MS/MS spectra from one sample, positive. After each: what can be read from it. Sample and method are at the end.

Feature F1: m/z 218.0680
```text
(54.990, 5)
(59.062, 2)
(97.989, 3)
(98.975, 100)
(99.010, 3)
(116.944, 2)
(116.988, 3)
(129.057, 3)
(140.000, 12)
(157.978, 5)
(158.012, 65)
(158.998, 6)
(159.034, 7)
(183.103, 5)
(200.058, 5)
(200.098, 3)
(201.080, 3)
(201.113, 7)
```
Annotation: Likely calcium adduct ion: CaC7H16NO4+. Elutes at 0.2 min.

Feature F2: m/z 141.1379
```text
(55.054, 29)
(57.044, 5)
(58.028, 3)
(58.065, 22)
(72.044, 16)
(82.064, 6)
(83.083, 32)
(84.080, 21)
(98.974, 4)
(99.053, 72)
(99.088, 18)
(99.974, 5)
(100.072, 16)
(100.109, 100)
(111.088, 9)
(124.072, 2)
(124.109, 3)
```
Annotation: Low-mass fragments fit 58.065 C3H8N+, 55.054 C4H7+. Elutes at 0.1 min.

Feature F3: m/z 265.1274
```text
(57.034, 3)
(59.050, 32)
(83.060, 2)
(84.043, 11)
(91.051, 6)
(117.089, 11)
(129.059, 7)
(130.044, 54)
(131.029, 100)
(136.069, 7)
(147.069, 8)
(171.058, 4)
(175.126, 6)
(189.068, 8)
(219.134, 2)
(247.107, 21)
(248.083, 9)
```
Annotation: Ion formula probably C11H21O7+. Another ion of the same compound would help confirm this. Some main peaks are unassigned, so the spectrum may be mixed. Elutes at 0.3 min.

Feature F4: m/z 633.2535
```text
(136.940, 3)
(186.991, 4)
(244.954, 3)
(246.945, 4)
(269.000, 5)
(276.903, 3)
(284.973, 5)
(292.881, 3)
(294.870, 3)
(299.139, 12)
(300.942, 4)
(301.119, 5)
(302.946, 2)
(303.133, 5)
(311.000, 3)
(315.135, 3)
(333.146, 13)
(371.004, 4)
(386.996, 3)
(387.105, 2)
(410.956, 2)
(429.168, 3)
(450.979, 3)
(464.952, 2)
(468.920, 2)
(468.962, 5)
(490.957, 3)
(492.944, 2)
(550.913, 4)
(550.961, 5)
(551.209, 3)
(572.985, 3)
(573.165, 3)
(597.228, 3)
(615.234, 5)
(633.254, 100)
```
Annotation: Ion formula probably C33H37N4O9+. The call may need more than this one scan. Elutes at 0.4 min.

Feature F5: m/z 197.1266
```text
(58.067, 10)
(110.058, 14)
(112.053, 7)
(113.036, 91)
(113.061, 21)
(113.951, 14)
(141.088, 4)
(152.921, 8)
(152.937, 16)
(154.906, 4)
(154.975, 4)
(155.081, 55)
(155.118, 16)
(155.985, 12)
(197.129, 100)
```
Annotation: Likely formula C10H16N2O2 ([M+H]+, ion C10H17N2O2+). Elutes at 0.1 min.
Fragment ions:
113.036 C4H5N2O2+ (loss of C6H12)
155.081 C7H11N2O2+ (loss of C3H6)
155.118 C8H15N2O+ (loss of C2H2O)
197.129 precursor

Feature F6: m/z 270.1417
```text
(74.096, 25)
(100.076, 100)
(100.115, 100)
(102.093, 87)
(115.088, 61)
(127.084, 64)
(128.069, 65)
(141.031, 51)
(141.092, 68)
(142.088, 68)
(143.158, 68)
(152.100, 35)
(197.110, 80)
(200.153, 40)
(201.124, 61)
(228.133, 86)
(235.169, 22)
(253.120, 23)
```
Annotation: Low-mass fragments fit 141.092 C8H13O2+, 74.096 C4H12N+. Elutes at 0.1 min.

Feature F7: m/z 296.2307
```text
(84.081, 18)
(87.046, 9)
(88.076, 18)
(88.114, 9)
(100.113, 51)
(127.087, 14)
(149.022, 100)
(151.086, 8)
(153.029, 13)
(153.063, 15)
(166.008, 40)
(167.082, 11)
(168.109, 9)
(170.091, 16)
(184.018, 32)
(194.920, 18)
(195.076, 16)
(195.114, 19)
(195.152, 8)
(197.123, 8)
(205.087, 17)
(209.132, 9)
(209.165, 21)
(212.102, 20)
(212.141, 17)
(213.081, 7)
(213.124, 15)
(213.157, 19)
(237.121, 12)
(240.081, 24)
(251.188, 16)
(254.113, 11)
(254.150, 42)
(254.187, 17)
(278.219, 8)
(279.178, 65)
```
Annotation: Low-mass fragments fit 100.113 C6H14N+, 88.076 C4H10NO+, 84.081 C5H10N+. Often a marker: 84.081 (lysine or pipecolate immonium); isomers are possible. Elutes at 0.2 min.

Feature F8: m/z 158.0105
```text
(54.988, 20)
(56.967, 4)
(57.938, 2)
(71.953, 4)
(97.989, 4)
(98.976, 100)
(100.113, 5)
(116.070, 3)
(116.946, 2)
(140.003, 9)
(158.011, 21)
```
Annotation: Reads as inorganic or metal-containing ion. Elutes at 0.1 min.

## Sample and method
Sample origin: Homo sapiens
Study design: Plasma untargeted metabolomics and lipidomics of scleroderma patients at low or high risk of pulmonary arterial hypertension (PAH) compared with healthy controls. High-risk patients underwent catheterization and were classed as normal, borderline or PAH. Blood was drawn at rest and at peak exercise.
Material: plasma
Method: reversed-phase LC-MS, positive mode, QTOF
Clinical group: scleroderma, low risk of PAH
Treatment: rest
Study: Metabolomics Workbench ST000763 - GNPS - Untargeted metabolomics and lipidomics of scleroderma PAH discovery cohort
